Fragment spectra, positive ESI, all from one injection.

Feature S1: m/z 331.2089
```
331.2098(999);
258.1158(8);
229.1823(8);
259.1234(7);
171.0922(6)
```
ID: Ion formula probably C15H32NaO6+. This ion alone may not settle the call. RT 8.4 min.

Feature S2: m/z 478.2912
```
478.2909(999) "C25H40N3O6+ precursor";
460.2804(932) "C25H38N3O5+ (H2O lost)";
461.2837(174);
102.0660(103) "C3H8N3O+";
460.2002(49);
460.2261(43);
443.2539(42) "C25H35N2O5+ (H2O + NH3 lost)";
436.2704(36);
418.2573(25);
390.9491(19)
```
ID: Ion C25H40N3O6+, likely [M+H]+ of C25H39N3O6; structure open. Confidence 0.87. RT 8.4 min.

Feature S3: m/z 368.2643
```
131.0701(999) "C6H11O3+";
190.1589(590) "C13H20N+ (C4H18O7 lost)";
368.2613(341) "C17H38NO7+ precursor";
59.0489(291) "C3H7O+";
103.0752(133) "C5H11O2+";
142.0861(122);
117.0906(69) "C6H13O2+";
350.1606(60);
101.0596(58) "C5H9O2+";
350.1967(48)
```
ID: Ion formula probably C17H38NO7+. Confidence 0.66. RT 8.4 min.

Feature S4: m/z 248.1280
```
248.1286(999) "C14H18NO3+ precursor";
120.0807(211) "C8H10N+ (C6H8O3 lost)";
230.1165(209) "C14H16NO2+ (H2O lost)";
188.0700(199) "C11H10NO2+ (C3H8O lost)";
233.0944(170);
202.1224(150) "C13H16NO+ (CH2O2 lost)";
220.0965(138) "C12H14NO3+ (C2H4 lost)";
230.0815(115);
230.0447(101);
160.0750(86) "C10H10NO+ (C4H8O2 lost)"
```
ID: Ion C14H18NO3+, likely [M+H]+ of C14H17NO3; structure open. Confidence 0.71. RT 8.4 min.

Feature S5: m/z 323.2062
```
131.0702(999) "C6H11O3+ (C9H20O4 lost)";
59.0489(927) "C3H7O+";
103.0752(189) "C5H11O2+";
259.0861(141);
287.0817(134);
247.0866(81);
305.0909(75);
162.0547(69);
117.0911(50) "C6H13O2+";
304.2263(48)
```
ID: Ion C15H31O7+, likely [M+H]+ of C15H30O7; structure open. Confidence 0.87. RT 8.5 min.
Possible structures for C15H30O7 [M+H]+ (probability): CC(O)COC(C)COC(C)COC(C)COC(C)C(=O)O (in silico) 14% | none of these 86%

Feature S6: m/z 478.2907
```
478.2908(999) "C25H40N3O6+ precursor";
460.2803(944) "C25H38N3O5+ (H2O lost)";
461.2838(260);
102.0660(128) "C3H8N3O+";
460.2278(75);
460.1998(55);
436.2690(46) "C24H38NO6+ (CH2N2 lost)";
443.2531(39) "C25H35N2O5+ (H2O + NH3 lost)";
418.2585(24);
341.2115(21)
```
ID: Ion C25H40N3O6+, likely [M+H]+ of C25H39N3O6; structure open. Confidence 0.87. RT 8.5 min.

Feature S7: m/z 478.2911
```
478.2913(999) "C25H40N3O6+ precursor";
460.2809(961) "C25H38N3O5+ (H2O lost)";
461.2842(275);
102.0661(124) "C3H8N3O+";
460.2285(81);
460.2003(55);
443.2657(41);
436.2690(39) "C24H38NO6+ (CH2N2 lost)";
462.2879(30);
418.2585(24)
```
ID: Ion C25H40N3O6+, likely [M+H]+ of C25H39N3O6; structure open. Confidence 0.86. RT 8.5 min.

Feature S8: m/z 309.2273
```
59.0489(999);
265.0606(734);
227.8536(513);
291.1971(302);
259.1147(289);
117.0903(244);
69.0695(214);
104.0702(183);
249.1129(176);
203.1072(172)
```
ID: Ion formula probably C15H33O6+. RT 8.5 min.

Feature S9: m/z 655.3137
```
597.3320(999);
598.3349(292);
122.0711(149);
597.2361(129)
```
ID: The ion is C27H52NaO16+. This ion alone may not settle the call. RT 8.6 min.

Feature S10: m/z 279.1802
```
73.0646(999) "C4H9O+";
145.0859(444) "C7H13O3+ (C6H14O3 lost)";
175.1118(213) "C12H15O+ (CH12O5 lost)";
87.0438(200) "C4H7O2+ (C9H20O4 lost)";
133.0648(167) "C9H9O+ (C4H18O5 lost)";
219.1377(151);
107.0491(86) "C7H7O+ (C6H20O5 lost)";
59.0489(58) "C3H7O+";
219.0998(55);
233.1159(50)
```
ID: Ion C13H27O6+, likely [M+H]+ of C13H26O6; structure open. Confidence 0.86. RT 8.7 min.

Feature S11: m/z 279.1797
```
73.0646(999) "C4H9O+";
145.0859(452) "C7H13O3+ (C6H14O3 lost)";
87.0438(198) "C4H7O2+ (C9H20O4 lost)";
175.1116(142) "C12H15O+ (CH12O5 lost)";
133.0647(121) "C9H9O+ (C4H18O5 lost)";
219.1373(99);
107.0490(56) "C7H7O+ (C6H20O5 lost)";
219.1005(50);
193.0127(47);
137.0594(42) "C8H9O2+ (C5H18O4 lost)"
```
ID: Ion C13H27O6+, likely [M+H]+ of C13H26O6; structure open. Confidence 0.86. RT 8.8 min.

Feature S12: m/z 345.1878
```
345.1876(999) "C15H30NaO7+ precursor";
273.1670(747) "C12H26NaO5+ (C3H4O2 lost)";
274.1702(27)
```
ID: Ion formula probably C15H30NaO7+. Confidence 0.52. RT 8.8 min.

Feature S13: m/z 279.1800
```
73.0645(999) "C4H9O+";
145.0857(445) "C7H13O3+ (C6H14O3 lost)";
87.0437(182) "C4H7O2+ (C9H20O4 lost)";
175.1114(147) "C12H15O+ (CH12O5 lost)";
219.1371(120);
133.0645(107) "C9H9O+ (C4H18O5 lost)";
107.0487(53) "C7H7O+ (C6H20O5 lost)";
219.0995(44);
261.1467(43);
137.0593(41) "C8H9O2+ (C5H18O4 lost)"
```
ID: Ion C13H27O6+, likely [M+H]+ of C13H26O6; structure open. Confidence 0.86. RT 8.8 min.

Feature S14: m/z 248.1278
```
148.0393(999) "C8H6NO2+ (C6H12O lost)";
149.0233(772) "C8H5O3+ (piece *C(=O)c1ccccc1C(=O)O)";
83.0853(162) "C6H11+ (piece *C1CCCCC1)";
230.1175(153) "C14H16NO2+ (H2O lost)";
100.1119(114) "C6H14N+ (piece *NC1CCCCC1)";
248.1265(58) "C14H18NO3+ precursor";
130.0287(29)
```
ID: [M+H]+ of C14H17NO3, probably 2-(cyclohexylcarbamoyl)benzoic acid, O=C(O)c1ccccc1C(=O)NC1CCCCC1. Class: Benzene and substituted derivatives. Confidence 0.76. RT 8.8 min.
Possible structures for C14H17NO3 [M+H]+ (probability): 2-(cyclohexylcarbamoyl)benzoic acid, O=C(O)c1ccccc1C(=O)NC1CCCCC1 76% | none of these 24%

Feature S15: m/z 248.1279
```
148.0392(999) "C8H6NO2+ (C6H12O lost)";
149.0231(812) "C8H5O3+ (piece *C(=O)c1ccccc1C(=O)O)";
83.0853(173) "C6H11+ (piece *C1CCCCC1)";
230.1173(143) "C14H16NO2+ (H2O lost)";
100.1118(116) "C6H14N+ (piece *NC1CCCCC1)";
248.1265(43) "C14H18NO3+ precursor";
130.0286(29)
```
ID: [M+H]+ of C14H17NO3, probably 2-(cyclohexylcarbamoyl)benzoic acid, O=C(O)c1ccccc1C(=O)NC1CCCCC1. Class: Benzene and substituted derivatives. Confidence 0.76. RT 8.9 min.
Possible structures for C14H17NO3 [M+H]+ (probability): 2-(cyclohexylcarbamoyl)benzoic acid, O=C(O)c1ccccc1C(=O)NC1CCCCC1 76% | none of these 24%

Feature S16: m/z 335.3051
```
131.1176(999) "C6H15N2O+";
114.0910(618) "C6H12NO+";
199.1802(405) "C11H23N2O+ (C10H16 lost)";
267.2427(358) "C16H31N2O+ (C5H8 lost)";
197.1646(318) "C11H21N2O+ (C10H18 lost)";
143.1177(171) "C7H15N2O+ (C14H24 lost)";
265.2272(118) "C16H29N2O+ (C5H10 lost)";
69.0696(89) "C5H9+";
112.0754(82) "C6H10NO+";
335.3055(56) "C21H39N2O+ precursor"
```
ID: Ion C21H39N2O+, likely [M+H]+ of C21H38N2O; structure open. Confidence 0.87. RT 8.9 min.
Possible structures for C21H38N2O [M+H]+ (probability): CC(=O)NCCCCN(CC=C(C)C)CC=C(C)CCC=C(C)C (in silico) 15% | none of these 85%

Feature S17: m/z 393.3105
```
189.1234(999) "C8H17N2O3+";
172.0969(479) "C8H14NO3+";
257.1861(321) "C13H25N2O3+ (C10H16 lost)";
255.1705(316) "C13H23N2O3+ (C10H18 lost)";
325.2486(236) "C18H33N2O3+ (C5H8 lost)";
154.0863(157) "C8H12NO2+";
171.1128(136) "C8H15N2O2+";
201.1234(133) "C9H17N2O3+ (C14H24 lost)";
69.0697(94) "C5H9+";
323.2328(91) "C18H31N2O3+ (C5H10 lost)"
```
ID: Ion C23H41N2O3+, likely [M+H]+ of C23H40N2O3; structure open. Confidence 0.85. RT 8.9 min.

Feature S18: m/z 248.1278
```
148.0393(999) "C8H6NO2+ (C6H12O lost)";
149.0232(782) "C8H5O3+ (piece *C(=O)c1ccccc1C(=O)O)";
83.0853(180) "C6H11+ (piece *C1CCCCC1)";
230.1174(150) "C14H16NO2+ (H2O lost)";
100.1119(116) "C6H14N+ (piece *NC1CCCCC1)";
248.1270(43) "C14H18NO3+ precursor";
130.0286(30)
```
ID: [M+H]+ of C14H17NO3, probably 2-(cyclohexylcarbamoyl)benzoic acid, O=C(O)c1ccccc1C(=O)NC1CCCCC1. Confidence 0.76. RT 9.0 min.
Possible structures for C14H17NO3 [M+H]+ (probability): 2-(cyclohexylcarbamoyl)benzoic acid, O=C(O)c1ccccc1C(=O)NC1CCCCC1 76% | none of these 24%

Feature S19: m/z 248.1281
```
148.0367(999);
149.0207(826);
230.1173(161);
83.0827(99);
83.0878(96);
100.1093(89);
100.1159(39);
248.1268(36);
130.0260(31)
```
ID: The ion is C14H18NO3+. A better scan would help confirm this. Some main peaks are unassigned, so the spectrum may be mixed. RT 9.1 min.

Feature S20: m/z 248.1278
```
148.0393(999) "C8H6NO2+ (C6H12O lost)";
149.0232(825) "C8H5O3+ (piece *C(=O)c1ccccc1C(=O)O)";
83.0853(179) "C6H11+ (piece *C1CCCCC1)";
230.1175(152) "C14H16NO2+ (H2O lost)";
100.1119(122) "C6H14N+ (piece *NC1CCCCC1)";
248.1277(36) "C14H18NO3+ precursor";
130.0286(30)
```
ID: [M+H]+ of C14H17NO3, probably 2-(cyclohexylcarbamoyl)benzoic acid, O=C(O)c1ccccc1C(=O)NC1CCCCC1. Confidence 0.76. RT 9.2 min.
Possible structures for C14H17NO3 [M+H]+ (probability): 2-(cyclohexylcarbamoyl)benzoic acid, O=C(O)c1ccccc1C(=O)NC1CCCCC1 76% | none of these 24%

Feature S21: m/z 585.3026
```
196.0714(999) "C8H10N3O3+";
110.0711(943) "C5H8N3+";
297.1194(893) "C12H17N4O5+";
168.0766(828) "C7H10N3O2+";
279.1086(724) "C12H15N4O4+";
176.1068(716) "C11H14NO+";
187.1440(539) "C9H19N2O2+";
253.0931(527) "C10H13N4O4+";
343.1758(481);
239.1137(369) "C10H15N4O3+"
```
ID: Ion C29H41N6O7+, likely [M+H]+ of C29H40N6O7; structure open. Confidence 0.85. RT 9.3 min.

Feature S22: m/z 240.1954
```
104.0703(999) "C4H10NO2+ (C10H16 lost)";
69.0696(565) "C5H9+ (C9H17NO2 lost)";
172.1331(385) "C9H18NO2+ (C5H8 lost)";
240.1942(277) "C14H26NO2+ precursor";
87.0437(202) "C4H7O2+ (C10H19N lost)";
170.1174(121) "C9H16NO2+ (C5H10 lost)";
86.0597(102) "C4H8NO+ (C10H18O lost)";
116.0702(75) "C5H10NO2+ (C9H16 lost)";
222.1481(70);
98.0598(66) "C5H8NO+ (C9H18O lost)"
```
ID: Ion C14H26NO2+, likely [M+H]+ of C14H25NO2; structure open. Confidence 0.85. RT 9.3 min.
Possible structures for C14H25NO2 [M+H]+ (probability): CC(C)=CCN(CC=C(C)C)CCCC(=O)O (in silico) 11% | none of these 89%

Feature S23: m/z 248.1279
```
148.0392(999) "C8H6NO2+ (C6H12O lost)";
149.0232(827) "C8H5O3+ (piece *C(=O)c1ccccc1C(=O)O)";
248.1268(246) "C14H18NO3+ precursor";
230.1168(219) "C14H16NO2+ (H2O lost)";
83.0853(170) "C6H11+ (piece *C1CCCCC1)";
100.1119(105) "C6H14N+ (piece *NC1CCCCC1)";
233.0961(54);
188.0699(51) "C11H10NO2+ (C3H8O lost)";
188.1073(43) "C12H14NO+ (C2H4O2 lost)"
```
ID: [M+H]+ of C14H17NO3, probably 2-(cyclohexylcarbamoyl)benzoic acid, O=C(O)c1ccccc1C(=O)NC1CCCCC1. Confidence 0.76. RT 9.3 min.
Possible structures for C14H17NO3 [M+H]+ (probability): 2-(cyclohexylcarbamoyl)benzoic acid, O=C(O)c1ccccc1C(=O)NC1CCCCC1 76% | none of these 24%

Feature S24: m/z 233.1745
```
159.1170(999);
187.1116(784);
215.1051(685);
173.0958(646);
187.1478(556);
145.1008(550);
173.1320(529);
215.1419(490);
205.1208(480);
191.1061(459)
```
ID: No annotation. RT 9.4 min.

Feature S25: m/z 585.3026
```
196.0715(999) "C8H10N3O3+";
110.0710(922) "C5H8N3+";
168.0766(921) "C7H10N3O2+";
297.1190(902) "C12H17N4O5+";
176.1069(764) "C11H14NO+";
279.1085(657) "C12H15N4O4+";
253.0929(529) "C10H13N4O4+";
187.1441(501) "C9H19N2O2+";
239.1140(459) "C10H15N4O3+";
343.1765(379) "C18H23N4O3+"
```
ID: Ion C29H41N6O7+, likely [M+H]+ of C29H40N6O7; structure open. Confidence 0.85. RT 9.4 min.

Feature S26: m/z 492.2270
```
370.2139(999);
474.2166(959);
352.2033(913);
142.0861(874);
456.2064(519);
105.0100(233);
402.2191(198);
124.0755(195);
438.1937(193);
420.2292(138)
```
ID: Precursor loses H2O to 474.2166, 2 H2O to 456.2064. Low-mass fragments fit 142.0861 C7H12NO2+, 124.0755 C7H10NO+. RT 9.4 min.

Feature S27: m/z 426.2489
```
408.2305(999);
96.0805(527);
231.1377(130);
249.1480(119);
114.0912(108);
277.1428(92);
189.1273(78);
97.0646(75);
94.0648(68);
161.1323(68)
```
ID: Ion C22H36NO7+, likely [M+H]+ of C22H35NO7; structure open. RT 9.5 min.

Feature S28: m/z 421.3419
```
217.1543(999) "C10H21N2O3+";
200.1278(420) "C10H18NO3+";
285.2169(298) "C15H29N2O3+ (C10H16 lost)";
154.1225(253) "C9H16NO+";
283.2013(252) "C15H27N2O3+ (C10H18 lost)";
353.2793(232) "C20H37N2O3+ (C5H8 lost)";
171.1490(199) "C9H19N2O+";
229.1543(137) "C11H21N2O3+ (C14H24 lost)";
172.1330(101) "C9H18NO2+";
218.1577(87)
```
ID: Ion formula probably C25H45N2O3+. Confidence 0.81. RT 9.7 min.

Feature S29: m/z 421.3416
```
217.1543(999) "C10H21N2O3+";
200.1279(429) "C10H18NO3+";
285.2169(298) "C15H29N2O3+ (C10H16 lost)";
283.2012(232) "C15H27N2O3+ (C10H18 lost)";
154.1225(231) "C9H16NO+";
353.2794(221) "C20H37N2O3+ (C5H8 lost)";
171.1490(202) "C9H19N2O+";
229.1543(133) "C11H21N2O3+ (C14H24 lost)";
172.1329(104) "C9H18NO2+";
218.1579(85)
```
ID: Ion formula probably C25H45N2O3+. Confidence 0.81. RT 9.7 min.

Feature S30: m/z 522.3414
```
110.0992(999);
522.3423(777) "C29H48NO7+ precursor";
504.3320(670) "C29H46NO6+ (H2O lost)";
434.3264(530) "C26H44NO4+ (C3H4O3 lost)";
110.0914(406);
416.3159(310) "C26H42NO3+ (C3H6O4 lost)";
486.3220(188) "C29H44NO5+ (2 H2O lost)";
505.3359(169);
435.3292(120);
449.2325(62)
```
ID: Ion formula probably C29H48NO7+. Confidence 0.70. RT 9.8 min.

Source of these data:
Source given for the study: environmental samples
Mass spectrometer: Q Exactive
Preparation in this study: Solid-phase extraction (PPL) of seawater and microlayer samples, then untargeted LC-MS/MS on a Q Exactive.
Material: total organic matter
Extract: solid-phase extraction (PPL)
Setting: seaspray mesocosm
Data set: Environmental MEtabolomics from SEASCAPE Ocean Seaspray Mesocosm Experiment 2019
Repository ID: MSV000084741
